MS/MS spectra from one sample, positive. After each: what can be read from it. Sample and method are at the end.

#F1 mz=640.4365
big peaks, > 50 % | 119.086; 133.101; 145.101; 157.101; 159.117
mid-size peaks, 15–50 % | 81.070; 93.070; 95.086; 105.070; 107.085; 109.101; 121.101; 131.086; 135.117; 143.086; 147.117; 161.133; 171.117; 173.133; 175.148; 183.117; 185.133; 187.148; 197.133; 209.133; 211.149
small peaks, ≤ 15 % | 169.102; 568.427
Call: Main product ions: 145.101 C11H13+, 133.101 C10H13+, 119.086 C9H11+. Tentative composition C42H58NO4+. Elutes at 6.0 min.

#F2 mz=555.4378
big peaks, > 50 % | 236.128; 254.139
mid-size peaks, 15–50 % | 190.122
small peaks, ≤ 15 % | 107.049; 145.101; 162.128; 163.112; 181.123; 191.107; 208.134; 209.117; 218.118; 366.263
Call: Fragments: 254.139 C13H20NO4+, 236.128 C13H18NO3+, 190.122 C12H16NO+. Tentative composition C31H59N2O6+. Elutes at 5.9 min.

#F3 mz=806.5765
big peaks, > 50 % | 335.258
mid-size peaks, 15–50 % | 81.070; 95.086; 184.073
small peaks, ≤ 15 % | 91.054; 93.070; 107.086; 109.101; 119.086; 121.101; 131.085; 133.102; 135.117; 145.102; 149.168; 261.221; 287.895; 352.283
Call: Fragments with one fitting formula: 95.086 C7H11+, 93.070 C7H9+, 81.070 C6H9+. Elutes at 6.1 min.

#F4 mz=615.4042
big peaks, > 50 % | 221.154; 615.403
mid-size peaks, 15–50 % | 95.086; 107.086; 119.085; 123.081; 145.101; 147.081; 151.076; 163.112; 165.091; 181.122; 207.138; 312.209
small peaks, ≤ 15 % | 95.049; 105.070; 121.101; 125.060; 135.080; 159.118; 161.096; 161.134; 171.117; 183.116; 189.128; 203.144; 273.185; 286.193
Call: Ranked ion formulas (unconfirmed): C40H55O5+, score 0.56. Top candidate: [M+H]+ of C40H54O5. Assuming C40H55O5+: assigned ions: 221.154 C14H21O2+, 165.091 C10H13O2+, 163.112 C11H15O+. Elutes at 5.8 min.

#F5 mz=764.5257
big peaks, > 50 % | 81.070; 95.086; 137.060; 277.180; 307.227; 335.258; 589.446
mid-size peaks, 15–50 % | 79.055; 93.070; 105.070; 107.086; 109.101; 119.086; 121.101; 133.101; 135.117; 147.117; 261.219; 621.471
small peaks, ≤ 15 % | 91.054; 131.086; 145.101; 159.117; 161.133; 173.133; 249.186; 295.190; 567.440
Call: Fragments with one fitting formula: 95.086 C7H11+, 93.070 C7H9+, 81.070 C6H9+. Elutes at 5.9 min.

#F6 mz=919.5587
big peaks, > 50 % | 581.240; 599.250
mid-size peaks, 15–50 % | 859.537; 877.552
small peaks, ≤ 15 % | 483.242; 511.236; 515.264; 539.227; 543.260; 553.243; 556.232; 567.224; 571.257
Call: Losses from the precursor: C2H4O2 to 859.537. Peaks explained: 859.537 C53H71N4O6+, 599.250 C33H35N4O7+, 581.240 C33H33N4O6+, 571.257 C32H35N4O6+. Tentative composition C55H75N4O8+. Elutes at 5.9 min.

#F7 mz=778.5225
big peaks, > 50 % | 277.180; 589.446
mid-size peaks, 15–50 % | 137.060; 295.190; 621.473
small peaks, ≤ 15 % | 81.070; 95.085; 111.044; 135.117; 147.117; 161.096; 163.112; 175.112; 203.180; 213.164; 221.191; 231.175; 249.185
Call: Fragments with one fitting formula: 111.044 C6H7O2+, 95.085 C7H11+, 81.070 C6H9+. Elutes at 5.8 min.

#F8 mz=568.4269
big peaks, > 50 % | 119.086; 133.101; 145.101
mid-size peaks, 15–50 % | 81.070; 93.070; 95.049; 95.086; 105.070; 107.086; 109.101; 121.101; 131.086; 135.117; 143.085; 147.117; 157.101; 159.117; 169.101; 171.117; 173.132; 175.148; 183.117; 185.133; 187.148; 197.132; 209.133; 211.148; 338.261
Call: Fragments with one fitting formula: 145.101 C11H13+, 133.101 C10H13+, 119.086 C9H11+. Ranked ion formulas (unconfirmed): C38H54N3O+, score 0.34. Elutes at 5.9 min.

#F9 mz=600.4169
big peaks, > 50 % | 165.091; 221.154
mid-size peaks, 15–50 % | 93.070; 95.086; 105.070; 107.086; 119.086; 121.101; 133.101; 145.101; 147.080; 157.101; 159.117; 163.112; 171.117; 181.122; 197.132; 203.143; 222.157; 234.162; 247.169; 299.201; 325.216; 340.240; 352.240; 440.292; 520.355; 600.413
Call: Fragments with one fitting formula: 157.101 C12H13+, 145.101 C11H13+, 119.086 C9H11+. Ranked ion formulas (unconfirmed): C36H59NO4P+, score 0.09. Elutes at 5.8 min.

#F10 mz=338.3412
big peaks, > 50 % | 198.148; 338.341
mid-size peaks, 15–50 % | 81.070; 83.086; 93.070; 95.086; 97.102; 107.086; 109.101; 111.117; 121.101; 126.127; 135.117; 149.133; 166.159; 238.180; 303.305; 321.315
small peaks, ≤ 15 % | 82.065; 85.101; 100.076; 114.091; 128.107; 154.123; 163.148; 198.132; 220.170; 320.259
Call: Losses from the precursor: NH3 to 321.315, H2O + NH3 to 303.305. The ion is C22H44NO+. A better scan would help confirm this. Elutes at 5.6 min.

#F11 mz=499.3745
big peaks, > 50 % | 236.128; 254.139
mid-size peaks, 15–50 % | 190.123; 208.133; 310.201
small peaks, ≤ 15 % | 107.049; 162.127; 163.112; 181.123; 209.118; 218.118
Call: Main product ions: 310.201 C17H28NO4+, 254.139 C13H20NO4+, 236.128 C13H18NO3+, 190.123 C12H16NO+. Tentative composition C27H51N2O6+. Elutes at 5.7 min.

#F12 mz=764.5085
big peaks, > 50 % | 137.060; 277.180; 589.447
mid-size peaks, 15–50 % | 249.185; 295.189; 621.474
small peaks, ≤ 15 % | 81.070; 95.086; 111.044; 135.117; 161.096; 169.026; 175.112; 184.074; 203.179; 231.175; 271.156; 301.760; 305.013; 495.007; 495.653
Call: Fragments with one fitting formula: 95.086 C7H11+, 81.070 C6H9+. Elutes at 5.8 min.

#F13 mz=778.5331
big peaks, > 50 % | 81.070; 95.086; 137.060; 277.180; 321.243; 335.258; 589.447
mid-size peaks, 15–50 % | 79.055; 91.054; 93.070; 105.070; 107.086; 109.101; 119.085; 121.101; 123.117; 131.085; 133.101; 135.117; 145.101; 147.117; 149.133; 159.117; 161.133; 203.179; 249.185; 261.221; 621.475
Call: Tentative composition C42H78NNaO8P+. This ion alone may not settle the call. Elutes at 6.0 min.

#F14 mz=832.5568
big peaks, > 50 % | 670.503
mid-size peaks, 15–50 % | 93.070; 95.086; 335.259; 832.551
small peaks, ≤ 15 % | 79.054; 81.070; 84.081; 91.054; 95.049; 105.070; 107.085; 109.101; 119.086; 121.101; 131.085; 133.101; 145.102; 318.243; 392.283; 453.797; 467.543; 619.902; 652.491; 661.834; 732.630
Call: Losses from the precursor: C6H10O5 to 670.503. Fragments with one fitting formula: 95.086 C7H11+, 93.070 C7H9+, 79.054 C6H7+. Elutes at 6.1 min.

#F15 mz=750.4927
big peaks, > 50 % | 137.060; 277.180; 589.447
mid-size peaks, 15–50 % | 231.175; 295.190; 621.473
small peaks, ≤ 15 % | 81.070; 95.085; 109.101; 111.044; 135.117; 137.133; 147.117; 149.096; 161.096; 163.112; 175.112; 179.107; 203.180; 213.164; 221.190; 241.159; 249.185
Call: Fragments with one fitting formula: 111.044 C6H7O2+, 95.085 C7H11+, 81.070 C6H9+. Ranked ion formulas (unconfirmed): C38H73NO11P+, score 0.45. Elutes at 6.0 min.

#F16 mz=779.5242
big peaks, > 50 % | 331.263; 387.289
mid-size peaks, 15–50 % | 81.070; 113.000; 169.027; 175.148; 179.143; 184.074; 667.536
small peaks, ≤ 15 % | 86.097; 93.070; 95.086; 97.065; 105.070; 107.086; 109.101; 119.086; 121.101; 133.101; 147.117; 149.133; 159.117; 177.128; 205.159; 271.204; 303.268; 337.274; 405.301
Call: Fragments with one fitting formula: 107.086 C8H11+, 95.086 C7H11+, 81.070 C6H9+. Elutes at 5.6 min.

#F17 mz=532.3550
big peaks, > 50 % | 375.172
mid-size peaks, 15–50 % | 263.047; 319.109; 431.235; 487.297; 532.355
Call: Losses from the precursor: C2H7N to 487.297. Ranked ion formulas (unconfirmed): C31H51NO4P+, score 0.34. Elutes at 5.7 min.

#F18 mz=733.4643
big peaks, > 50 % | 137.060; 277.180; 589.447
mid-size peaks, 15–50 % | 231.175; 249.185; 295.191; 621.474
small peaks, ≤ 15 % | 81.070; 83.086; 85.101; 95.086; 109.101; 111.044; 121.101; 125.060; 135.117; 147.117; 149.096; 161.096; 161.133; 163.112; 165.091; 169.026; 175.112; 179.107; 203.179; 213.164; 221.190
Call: Fragments with one fitting formula: 111.044 C6H7O2+, 95.086 C7H11+, 81.070 C6H9+. Ranked ion formulas (unconfirmed): C40H65N2O10+, score 0.27. Elutes at 5.8 min.

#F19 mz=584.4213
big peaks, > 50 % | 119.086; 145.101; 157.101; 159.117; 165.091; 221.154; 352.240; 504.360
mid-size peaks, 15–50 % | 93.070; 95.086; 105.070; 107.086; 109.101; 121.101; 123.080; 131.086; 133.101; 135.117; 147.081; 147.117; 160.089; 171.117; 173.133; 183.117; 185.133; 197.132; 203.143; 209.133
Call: Fragments with one fitting formula: 157.101 C12H13+, 145.101 C11H13+, 119.086 C9H11+. Ranked ion formulas (unconfirmed): C38H54N3O2+, score 0.23. Elutes at 5.9 min.

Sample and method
Organism: Cucumis melo
Mass spectrometer: Q Exactive
Sample: treatment: uninoculated control; material: leaf 2
Dataset: bacterized plants
